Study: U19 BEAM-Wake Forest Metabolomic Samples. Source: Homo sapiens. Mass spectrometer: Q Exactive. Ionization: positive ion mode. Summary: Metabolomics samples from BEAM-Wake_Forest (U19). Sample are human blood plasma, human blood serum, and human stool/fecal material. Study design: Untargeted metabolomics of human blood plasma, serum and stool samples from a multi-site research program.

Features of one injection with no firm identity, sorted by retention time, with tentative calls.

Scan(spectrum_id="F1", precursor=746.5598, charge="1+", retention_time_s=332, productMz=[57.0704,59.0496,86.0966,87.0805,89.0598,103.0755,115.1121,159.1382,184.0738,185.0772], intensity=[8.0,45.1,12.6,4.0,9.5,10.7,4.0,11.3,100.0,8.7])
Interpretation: Low-mass fragments fit 159.1382 C9H19O2+, 103.0755 C5H11O2+, 89.0598 C4H9O2+, 86.0966 C5H12N+, 59.0496 C3H7O+, 57.0704 C4H9+.

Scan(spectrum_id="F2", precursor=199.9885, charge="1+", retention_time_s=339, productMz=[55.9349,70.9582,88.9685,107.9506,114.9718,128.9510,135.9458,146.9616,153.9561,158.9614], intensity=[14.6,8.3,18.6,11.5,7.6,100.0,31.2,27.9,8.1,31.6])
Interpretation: Likely inorganic or metal-containing ion. Confidence 0.80.

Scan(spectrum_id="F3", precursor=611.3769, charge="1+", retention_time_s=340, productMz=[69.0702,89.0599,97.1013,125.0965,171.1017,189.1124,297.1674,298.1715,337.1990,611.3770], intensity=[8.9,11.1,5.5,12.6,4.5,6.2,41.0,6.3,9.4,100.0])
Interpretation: C31H56NaO10+; most likely C31H56O10 as [M+Na]+. No structure assigned. Confidence 0.76.
Peaks:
69.0702 = C5H9+
89.0599 = C4H9O2+
97.1013 = C7H13+
125.0965 = C8H13O+
171.1017 = C9H15O3+
189.1124 = C9H17O4+
297.1674 = C14H26NaO5+
337.1990 = C17H30NaO5+
611.3770 = precursor
